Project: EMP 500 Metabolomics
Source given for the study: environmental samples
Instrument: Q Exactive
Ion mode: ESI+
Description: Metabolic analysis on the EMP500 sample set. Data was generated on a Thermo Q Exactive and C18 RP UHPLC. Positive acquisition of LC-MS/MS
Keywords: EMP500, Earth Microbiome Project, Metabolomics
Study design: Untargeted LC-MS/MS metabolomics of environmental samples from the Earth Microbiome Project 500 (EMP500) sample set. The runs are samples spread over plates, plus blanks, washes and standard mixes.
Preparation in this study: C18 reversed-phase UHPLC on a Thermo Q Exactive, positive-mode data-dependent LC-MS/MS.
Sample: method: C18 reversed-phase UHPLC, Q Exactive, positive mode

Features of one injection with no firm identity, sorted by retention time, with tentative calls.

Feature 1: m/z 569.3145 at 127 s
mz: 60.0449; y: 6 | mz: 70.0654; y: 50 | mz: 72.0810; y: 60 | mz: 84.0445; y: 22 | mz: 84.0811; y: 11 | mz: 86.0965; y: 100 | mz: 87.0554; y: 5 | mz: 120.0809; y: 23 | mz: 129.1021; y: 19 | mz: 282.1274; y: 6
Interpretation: C27H45N4O9+; most likely C27H44N4O9 as [M+H]+. No structure assigned. A better scan would help confirm this.
Peak formulas, by exact mass: 282.1274 C21H16N+; 129.1021 C6H13N2O+; 120.0809 C8H10N+; 87.0554 C3H7N2O+; 86.0965 C5H12N+; 84.0811 C5H10N+; 84.0445 C4H6NO+; 72.0810 C4H10N+; 70.0654 C4H8N+; 60.0449 C2H6NO+

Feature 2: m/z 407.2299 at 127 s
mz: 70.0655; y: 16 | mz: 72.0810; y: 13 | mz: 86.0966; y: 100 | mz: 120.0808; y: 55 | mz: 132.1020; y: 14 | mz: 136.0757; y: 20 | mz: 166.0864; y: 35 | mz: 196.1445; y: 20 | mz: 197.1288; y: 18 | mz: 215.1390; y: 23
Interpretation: [M+H]+ of C20H30N4O5; a weak lead is Gln-Leu-Phe, CC(C)CC(NC(=O)C(N)CCC(N)=O)C(=O)NC(Cc1ccccc1)C(=O)O or something close to it. Class: Polypeptides.
Peak formulas, by exact mass: 215.1390 C10H19N2O3+; 197.1288 C10H17N2O2+; 196.1445 C10H18N3O+; 166.0864 C9H12NO2+; 136.0757 C8H10NO+; 132.1020 C6H14NO2+; 120.0808 C8H10N+; 86.0966 C5H12N+; 72.0810 C4H10N+; 70.0655 C4H8N+

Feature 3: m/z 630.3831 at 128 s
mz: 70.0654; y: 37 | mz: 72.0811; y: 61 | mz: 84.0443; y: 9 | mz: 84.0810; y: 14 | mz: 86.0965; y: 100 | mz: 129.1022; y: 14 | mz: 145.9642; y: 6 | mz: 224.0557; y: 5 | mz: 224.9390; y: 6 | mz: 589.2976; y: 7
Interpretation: Small ions: 86.0965 C5H12N+, 84.0810 C5H10N+, 84.0443 C4H6NO+, 72.0811 C4H10N+, 70.0654 C4H8N+.

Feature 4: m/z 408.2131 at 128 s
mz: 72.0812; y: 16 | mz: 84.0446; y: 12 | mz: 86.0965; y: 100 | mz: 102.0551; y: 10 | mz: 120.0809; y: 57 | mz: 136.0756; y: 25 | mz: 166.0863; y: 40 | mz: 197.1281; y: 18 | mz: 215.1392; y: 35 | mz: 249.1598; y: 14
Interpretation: [M+H]+ of C20H29N3O6; a weak lead is Glu-Ile-Phe, CCC(C)C(NC(=O)C(N)CCC(=O)O)C(=O)NC(Cc1ccccc1)C(=O)O or something close to it. Class: Polypeptides.
Chance of each structure for C20H29N3O6 [M+H]+: Glu-Leu-Phe, CC(C)CC(NC(=O)C(N)CCC(=O)O)C(=O)NC(Cc1ccccc1)C(=O)O (0.30); Glu-Ile-Phe, CCC(C)C(NC(=O)C(N)CCC(=O)O)C(=O)NC(Cc1ccccc1)C(=O)O (0.28); not listed (0.42)
Peak formulas, by exact mass: 249.1598 C14H21N2O2+; 215.1392 C10H19N2O3+; 197.1281 C10H17N2O2+; 166.0863 C9H12NO2+; 136.0756 C8H10NO+; 120.0809 C8H10N+; 102.0551 C4H8NO2+; 86.0965 C5H12N+; 84.0446 C4H6NO+; 72.0812 C4H10N+

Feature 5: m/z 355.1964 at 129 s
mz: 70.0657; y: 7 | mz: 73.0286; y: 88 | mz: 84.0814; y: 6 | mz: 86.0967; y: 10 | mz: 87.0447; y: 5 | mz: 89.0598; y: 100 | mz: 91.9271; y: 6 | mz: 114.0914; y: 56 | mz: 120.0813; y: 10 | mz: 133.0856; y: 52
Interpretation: C15H31O9+; most likely C15H30O9 as [M+H]+. No structure assigned.
Chance of each structure for C15H30O9 [M+H]+: O=COCCOCCOCCOCCOCCOCCOCCO (in silico) (0.20); not listed (0.80)
Peak formulas, by exact mass: 133.0856 C6H13O3+; 89.0598 C4H9O2+; 87.0447 C4H7O2+; 73.0286 C3H5O2+

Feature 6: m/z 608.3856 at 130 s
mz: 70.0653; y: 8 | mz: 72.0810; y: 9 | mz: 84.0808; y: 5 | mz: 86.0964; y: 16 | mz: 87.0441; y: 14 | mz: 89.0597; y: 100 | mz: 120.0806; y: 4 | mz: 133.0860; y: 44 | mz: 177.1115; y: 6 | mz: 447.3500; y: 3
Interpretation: Likely HO-PEG13-OH, OCCOCCOCCOCCOCCOCCOCCOCCOCCOCCOCCOCCOCCO (C26H54O14, [M+NH4]+). Class: Organooxygen compounds.
Chance of each structure for C26H54O14 [M+NH4]+: HO-PEG13-OH, OCCOCCOCCOCCOCCOCCOCCOCCOCCOCCOCCOCCOCCO (0.85); not listed (0.15)
Peak formulas, by exact mass: 177.1115 C8H17O4+; 133.0860 C6H13O3+; 89.0597 C4H9O2+; 87.0441 C4H7O2+

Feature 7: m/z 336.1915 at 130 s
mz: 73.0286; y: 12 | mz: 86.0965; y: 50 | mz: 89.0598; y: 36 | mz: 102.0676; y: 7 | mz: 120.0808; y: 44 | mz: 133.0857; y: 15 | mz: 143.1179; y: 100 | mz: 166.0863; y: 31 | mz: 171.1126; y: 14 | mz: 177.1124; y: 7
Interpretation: [M+H]+ of C17H25N3O4; a weak lead is Gly-Leu-Phe, CC(C)CC(NC(=O)CN)C(=O)NC(Cc1ccccc1)C(=O)O or something close to it.
Chance of each structure for C17H25N3O4 [M+H]+: Gly-Leu-Phe, CC(C)CC(NC(=O)CN)C(=O)NC(Cc1ccccc1)C(=O)O (0.23); Gly-Ile-Phe, CCC(C)C(NC(=O)CN)C(=O)NC(Cc1ccccc1)C(=O)O (0.05); Leu-Gly-Phe, CC(C)CC(N)C(=O)NCC(=O)NC(Cc1ccccc1)C(=O)O (0.03); not listed (0.69)
Peak formulas, by exact mass: 171.1126 C8H15N2O2+; 166.0863 C9H12NO2+; 143.1179 C7H15N2O+; 120.0808 C8H10N+; 86.0965 C5H12N+; 73.0286 C3H5O2+

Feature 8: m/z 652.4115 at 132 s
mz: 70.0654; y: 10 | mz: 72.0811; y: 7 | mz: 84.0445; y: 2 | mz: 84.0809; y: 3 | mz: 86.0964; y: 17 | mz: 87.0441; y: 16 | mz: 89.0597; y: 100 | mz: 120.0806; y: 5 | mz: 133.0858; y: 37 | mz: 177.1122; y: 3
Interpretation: Likely HO-PEG14-OH, OCCOCCOCCOCCOCCOCCOCCOCCOCCOCCOCCOCCOCCOCCO (C28H58O15, [M+NH4]+). Class: Organooxygen compounds.
Chance of each structure for C28H58O15 [M+NH4]+: HO-PEG14-OH, OCCOCCOCCOCCOCCOCCOCCOCCOCCOCCOCCOCCOCCOCCO (0.83); not listed (0.17)
Peak formulas, by exact mass: 133.0858 C6H13O3+; 89.0597 C4H9O2+; 87.0441 C4H7O2+

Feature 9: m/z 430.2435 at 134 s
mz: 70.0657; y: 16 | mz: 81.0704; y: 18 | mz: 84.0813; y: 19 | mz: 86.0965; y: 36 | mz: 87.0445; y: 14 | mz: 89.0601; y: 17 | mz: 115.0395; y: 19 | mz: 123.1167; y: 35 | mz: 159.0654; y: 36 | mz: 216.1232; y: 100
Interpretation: Best ion formula, uncertain: C21H36NO8+.
Chance of each structure for C21H35NO8 [M+H]+: CC1(C)CC(OC(=O)CCCC(=O)O)CC(C)(C)N1CCOC(=O)CCCC(=O)O (in silico) (0.14); not listed (0.86)
Peak formulas, by exact mass: 216.1232 C10H18NO4+; 159.0654 C7H11O4+; 123.1167 C9H15+; 115.0395 C5H7O3+; 89.0601 C4H9O2+; 87.0445 C4H7O2+; 86.0965 C5H12N+; 84.0813 C5H10N+; 81.0704 C6H9+; 70.0657 C4H8N+

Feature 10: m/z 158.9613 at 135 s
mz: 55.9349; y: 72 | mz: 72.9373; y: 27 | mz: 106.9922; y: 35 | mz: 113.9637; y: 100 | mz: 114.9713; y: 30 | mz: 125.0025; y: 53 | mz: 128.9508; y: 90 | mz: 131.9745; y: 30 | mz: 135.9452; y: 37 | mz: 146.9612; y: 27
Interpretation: Reads as inorganic or metal-containing ion.

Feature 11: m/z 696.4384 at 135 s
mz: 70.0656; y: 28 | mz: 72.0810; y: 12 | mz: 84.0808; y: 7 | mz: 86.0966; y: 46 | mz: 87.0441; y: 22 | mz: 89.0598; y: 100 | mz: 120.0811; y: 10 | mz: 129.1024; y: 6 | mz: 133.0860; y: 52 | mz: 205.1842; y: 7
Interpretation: Best ion formula, uncertain: C30H66NO16+.
Peak formulas, by exact mass: 133.0860 C6H13O3+; 89.0598 C4H9O2+; 87.0441 C4H7O2+

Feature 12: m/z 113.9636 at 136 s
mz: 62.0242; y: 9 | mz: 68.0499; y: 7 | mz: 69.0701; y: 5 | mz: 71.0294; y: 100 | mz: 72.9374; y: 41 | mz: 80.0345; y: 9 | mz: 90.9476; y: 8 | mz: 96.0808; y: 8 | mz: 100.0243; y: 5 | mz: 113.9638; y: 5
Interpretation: Likely iron adduct ion: FeC2H4NO+. A better scan would help confirm this.

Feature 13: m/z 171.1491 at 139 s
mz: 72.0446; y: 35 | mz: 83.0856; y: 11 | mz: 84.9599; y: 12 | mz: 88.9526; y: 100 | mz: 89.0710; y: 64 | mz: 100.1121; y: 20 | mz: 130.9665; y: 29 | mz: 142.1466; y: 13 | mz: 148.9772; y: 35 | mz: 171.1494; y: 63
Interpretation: C9H19N2O+; most likely C9H18N2O as [M+H]+. No structure assigned.

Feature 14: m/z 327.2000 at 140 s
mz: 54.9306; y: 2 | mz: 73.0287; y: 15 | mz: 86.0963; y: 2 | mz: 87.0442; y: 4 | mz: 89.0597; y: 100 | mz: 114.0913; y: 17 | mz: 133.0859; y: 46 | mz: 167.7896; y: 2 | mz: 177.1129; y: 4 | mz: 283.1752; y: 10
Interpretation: Likely heptaethylene glycol, OCCOCCOCCOCCOCCOCCOCCO (C14H30O8, [M+H]+). Class: Organooxygen compounds.
Chance of each structure for C14H30O8 [M+H]+: heptaethylene glycol, OCCOCCOCCOCCOCCOCCOCCO (0.73); not listed (0.27)
Peak formulas, by exact mass: 283.1752 C12H27O7+ (C2H4O lost); 133.0859 C6H13O3+; 89.0597 C4H9O2+; 73.0287 C3H5O2+

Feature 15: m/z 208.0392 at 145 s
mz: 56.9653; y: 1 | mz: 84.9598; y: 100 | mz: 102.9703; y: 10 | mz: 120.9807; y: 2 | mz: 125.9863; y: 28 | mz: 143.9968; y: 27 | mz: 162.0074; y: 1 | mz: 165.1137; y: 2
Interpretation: Likely calcium adduct ion: CaC7H10N3O2+.
